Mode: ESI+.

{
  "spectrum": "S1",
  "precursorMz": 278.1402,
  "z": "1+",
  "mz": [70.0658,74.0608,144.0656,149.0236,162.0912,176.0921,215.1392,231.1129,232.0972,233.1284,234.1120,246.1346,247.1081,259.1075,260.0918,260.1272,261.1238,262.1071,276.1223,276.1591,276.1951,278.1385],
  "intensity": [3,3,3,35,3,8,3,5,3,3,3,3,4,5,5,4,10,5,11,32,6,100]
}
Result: Best ion formula, uncertain: C15H20NO4+. Retention 2.7 min.

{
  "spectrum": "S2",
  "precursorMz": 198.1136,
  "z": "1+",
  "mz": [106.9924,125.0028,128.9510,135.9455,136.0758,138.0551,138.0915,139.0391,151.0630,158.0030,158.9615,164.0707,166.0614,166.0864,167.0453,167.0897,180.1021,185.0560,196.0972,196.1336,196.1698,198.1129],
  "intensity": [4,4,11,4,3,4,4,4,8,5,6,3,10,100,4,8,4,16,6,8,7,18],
  "ann": ["","","","","","","","","","","","","","C9H12NO2+ (CH4O lost)","","","","","","","","C10H16NO3+ (precursor)"]
}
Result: C10H16NO3+; most likely C10H15NO3 as [M+H]+. No structure assigned. Estimated probability 0.86. Retention 2.7 min.

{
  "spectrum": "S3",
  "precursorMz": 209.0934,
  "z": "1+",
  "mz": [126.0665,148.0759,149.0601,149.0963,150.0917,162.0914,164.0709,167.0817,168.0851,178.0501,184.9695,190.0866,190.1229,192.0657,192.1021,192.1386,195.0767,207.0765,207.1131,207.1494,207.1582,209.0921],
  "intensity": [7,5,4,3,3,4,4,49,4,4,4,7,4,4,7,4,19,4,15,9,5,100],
  "ann": ["","C9H10NO+ (CH3NO2 lost)","C9H9O2+ (CH4N2O lost)","","C9H12NO+ (CHNO2 lost)","","C9H10NO2+ (CH3NO lost)","C8H11N2O2+ (C2H2O lost)","","C9H8NO3+ (CH5N lost)","","","","C10H10NO3+ (NH3 lost)","","","C9H11N2O3+ (CH2 lost)","","","","","C10H13N2O3+ (precursor)"]
}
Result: Best ion formula, uncertain: C10H13N2O3+. Estimated probability 0.89. Retention 2.7 min.

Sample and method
Listed for the study as a whole: Synechococcus, environmental samples
Acquired on: Q Exactive HF-X
Study design: Interlaboratory comparison of LC-MS analysis of marine dissolved organic matter and algal extracts. Runs are replicate injections of DOM samples and blanks from one lab in positive mode.
Preparation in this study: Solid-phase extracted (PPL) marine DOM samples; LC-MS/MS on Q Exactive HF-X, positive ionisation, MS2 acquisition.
This injection: method: positive mode, MS2, Q Exactive HF-X
Project: DOM Interlab-LCMS 2021 - lab 18
